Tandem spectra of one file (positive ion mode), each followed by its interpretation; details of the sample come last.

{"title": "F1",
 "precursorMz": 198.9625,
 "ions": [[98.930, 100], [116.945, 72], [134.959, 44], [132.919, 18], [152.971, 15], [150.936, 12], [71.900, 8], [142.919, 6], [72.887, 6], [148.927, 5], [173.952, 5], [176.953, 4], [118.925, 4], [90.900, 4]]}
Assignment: Likely inorganic or metal-containing ion. (p = 0.80). Retention 239 s.

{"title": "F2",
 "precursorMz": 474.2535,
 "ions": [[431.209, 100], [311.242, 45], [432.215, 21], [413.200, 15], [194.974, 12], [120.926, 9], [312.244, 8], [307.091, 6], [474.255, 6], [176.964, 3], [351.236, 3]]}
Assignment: Formula candidates: C23H40NO7S+ (score 0.12, explains 81%). Retention 285 s.

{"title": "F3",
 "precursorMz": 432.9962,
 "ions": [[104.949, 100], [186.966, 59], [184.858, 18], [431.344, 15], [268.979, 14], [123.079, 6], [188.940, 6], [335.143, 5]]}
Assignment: Likely inorganic or metal-containing ion. (p = 0.80). Retention 375 s.

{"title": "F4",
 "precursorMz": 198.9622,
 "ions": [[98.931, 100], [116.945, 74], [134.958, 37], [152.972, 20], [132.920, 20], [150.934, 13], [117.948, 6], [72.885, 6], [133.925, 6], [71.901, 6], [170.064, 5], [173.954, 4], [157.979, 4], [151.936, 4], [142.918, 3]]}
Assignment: Likely inorganic or metal-containing ion. (p = 0.80). Retention 218 s.

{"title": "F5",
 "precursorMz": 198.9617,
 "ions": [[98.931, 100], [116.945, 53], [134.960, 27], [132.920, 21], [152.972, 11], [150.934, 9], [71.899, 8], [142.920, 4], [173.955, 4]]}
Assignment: Likely inorganic or metal-containing ion. (p = 0.80). Retention 259 s.

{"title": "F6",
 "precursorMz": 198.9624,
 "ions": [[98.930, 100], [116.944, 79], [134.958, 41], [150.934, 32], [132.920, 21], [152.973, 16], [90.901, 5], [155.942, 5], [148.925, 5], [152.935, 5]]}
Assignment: Likely inorganic or metal-containing ion. (p = 0.80). Retention 246 s.

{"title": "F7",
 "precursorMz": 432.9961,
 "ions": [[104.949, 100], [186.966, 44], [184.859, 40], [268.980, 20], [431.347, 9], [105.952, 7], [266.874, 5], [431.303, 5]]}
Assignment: Likely inorganic or metal-containing ion. (p = 0.80). Retention 380 s.

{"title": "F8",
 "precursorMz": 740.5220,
 "ions": [[163.976, 100, "C3H3NO5P+"], [120.926, 37], [577.521, 33, "C37H69O4+"], [603.530, 31], [740.523, 29, "C41H75NO8P+ (precursor)"], [575.509, 25], [599.498, 25], [597.488, 24], [697.479, 21, "C39H70O8P+ (C2H5N lost)"], [738.500, 20], [598.484, 18], [695.459, 15, "C39H68O8P+ (C2H7N lost)"], [600.504, 14], [698.479, 11, "C38H69NO8P+ (C3H6 lost)"], [576.505, 10], [604.530, 10, "C38H70NO4+"], [194.975, 9], [578.517, 8, "C36H68NO4+"]]}
Assignment: A weak lead: PE 36:4, C41H74NO8P, [M+H]+. (p = 0.67). Retention 389 s.

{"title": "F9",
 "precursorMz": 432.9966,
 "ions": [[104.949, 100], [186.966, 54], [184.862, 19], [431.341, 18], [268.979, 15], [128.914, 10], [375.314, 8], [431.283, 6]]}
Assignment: Likely inorganic or metal-containing ion. (p = 0.80). Retention 372 s.

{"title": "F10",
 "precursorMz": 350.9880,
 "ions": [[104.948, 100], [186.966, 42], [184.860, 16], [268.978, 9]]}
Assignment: Likely inorganic or metal-containing ion. (p = 0.80). Retention 371 s.

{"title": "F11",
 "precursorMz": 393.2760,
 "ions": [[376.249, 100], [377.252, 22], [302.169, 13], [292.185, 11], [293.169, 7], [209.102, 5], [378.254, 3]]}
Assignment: Formula candidates: C22H37N2O4+ (score 0.80, explains 52%). Top candidate: [M+H]+ of C22H36N2O4. Neutral losses: NH3 to 376.249. Retention 269 s.

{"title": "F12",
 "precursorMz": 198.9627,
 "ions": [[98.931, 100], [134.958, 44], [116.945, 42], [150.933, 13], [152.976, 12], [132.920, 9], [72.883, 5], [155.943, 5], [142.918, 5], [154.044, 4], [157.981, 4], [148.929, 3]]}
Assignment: Likely inorganic or metal-containing ion. (p = 0.80). Retention 261 s.

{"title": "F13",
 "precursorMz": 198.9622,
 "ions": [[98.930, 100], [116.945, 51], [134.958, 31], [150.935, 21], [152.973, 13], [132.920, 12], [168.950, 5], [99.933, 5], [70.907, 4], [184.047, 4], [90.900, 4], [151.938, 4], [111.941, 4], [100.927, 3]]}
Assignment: Likely inorganic or metal-containing ion. (p = 0.80). Retention 242 s.

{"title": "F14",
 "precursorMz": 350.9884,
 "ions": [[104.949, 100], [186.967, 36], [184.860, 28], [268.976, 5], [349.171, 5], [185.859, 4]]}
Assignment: Likely inorganic or metal-containing ion. (p = 0.80). Retention 386 s.

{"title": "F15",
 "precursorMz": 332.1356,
 "ions": [[149.024, 100, "C8H5O3+"], [104.989, 20], [150.028, 11], [105.995, 4]]}
Assignment: Ion formula probably C14H22NO8+. (p = 0.51). Retention 215 s.

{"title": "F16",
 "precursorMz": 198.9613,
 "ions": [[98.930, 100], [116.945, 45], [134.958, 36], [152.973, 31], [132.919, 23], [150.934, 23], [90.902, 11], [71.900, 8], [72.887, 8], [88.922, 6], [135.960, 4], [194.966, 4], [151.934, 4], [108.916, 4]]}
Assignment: Likely inorganic or metal-containing ion. (p = 0.80). Retention 225 s.

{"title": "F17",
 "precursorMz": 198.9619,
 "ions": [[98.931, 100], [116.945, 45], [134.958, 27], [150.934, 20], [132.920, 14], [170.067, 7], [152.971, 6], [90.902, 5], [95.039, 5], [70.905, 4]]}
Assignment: Likely inorganic or metal-containing ion. (p = 0.80). Retention 216 s.

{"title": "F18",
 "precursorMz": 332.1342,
 "ions": [[149.024, 100, "C8H5O3+"], [104.991, 25], [150.028, 11], [105.993, 3]]}
Assignment: Ion formula probably C14H22NO8+. (p = 0.51). Retention 214 s.

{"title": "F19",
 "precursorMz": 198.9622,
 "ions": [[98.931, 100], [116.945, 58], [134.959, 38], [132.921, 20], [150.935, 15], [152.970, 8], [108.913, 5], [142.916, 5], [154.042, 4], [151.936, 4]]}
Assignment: Likely inorganic or metal-containing ion. (p = 0.80). Retention 263 s.

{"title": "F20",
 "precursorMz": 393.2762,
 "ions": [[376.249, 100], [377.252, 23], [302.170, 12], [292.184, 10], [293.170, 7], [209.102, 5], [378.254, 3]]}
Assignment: Formula candidates: C22H37N2O4+ (score 0.70, explains 53%). Neutral losses: NH3 to 376.249. Retention 266 s.

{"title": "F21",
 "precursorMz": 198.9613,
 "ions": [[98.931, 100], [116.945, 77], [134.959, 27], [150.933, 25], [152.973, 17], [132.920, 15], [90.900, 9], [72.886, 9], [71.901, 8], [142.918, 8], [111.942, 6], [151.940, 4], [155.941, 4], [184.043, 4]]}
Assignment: Likely inorganic or metal-containing ion. (p = 0.80). Retention 226 s.

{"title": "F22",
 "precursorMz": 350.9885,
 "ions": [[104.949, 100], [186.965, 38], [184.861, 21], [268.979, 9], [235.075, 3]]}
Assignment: Likely inorganic or metal-containing ion. (p = 0.80). Retention 369 s.

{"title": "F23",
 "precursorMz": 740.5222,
 "ions": [[163.976, 100], [577.519, 53], [120.926, 37], [740.522, 36, "C39H76NNaO8P+ (precursor)"], [599.496, 33], [697.478, 33, "C37H71NaO8P+ (C2H5N lost)"], [603.530, 28, "C37H72NaO4+"], [575.505, 25], [576.497, 20], [738.506, 19], [597.480, 19], [698.489, 17], [598.487, 16, "C38H64NO4+"], [600.503, 16, "C38H66NO4+"], [578.518, 15], [695.466, 14, "C37H69NaO8P+ (C2H7N lost)"], [549.484, 12], [194.975, 11]]}
Assignment: Ion formula probably C39H76NNaO8P+. (p = 0.80). Retention 370 s.

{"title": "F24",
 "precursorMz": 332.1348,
 "ions": [[149.025, 100, "C8H5O3+"], [104.990, 29], [150.029, 10]]}
Assignment: Ion formula probably C14H22NO8+. (p = 0.51). Retention 264 s.

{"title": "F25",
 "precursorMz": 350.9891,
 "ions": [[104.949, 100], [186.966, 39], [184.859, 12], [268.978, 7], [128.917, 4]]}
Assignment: Likely inorganic or metal-containing ion. (p = 0.80). Retention 366 s.

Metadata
Organism: Photobacterium galatheae
Mass spectrometer: impact HD
Preparation in this study: Culture extracts by C18 SPE, resuspended in 80% methanol with amitriptyline standard; UltiMate 3000 UPLC, Kinetex C18 column (50x2.1 mm), Maxis Q-TOF, ESI positive, 5-100% acetonitrile gradient.
Setting: growth temperature 28 C
Extract: water
Medium: DSMZ medium 514
Strain: DSM 100496
Data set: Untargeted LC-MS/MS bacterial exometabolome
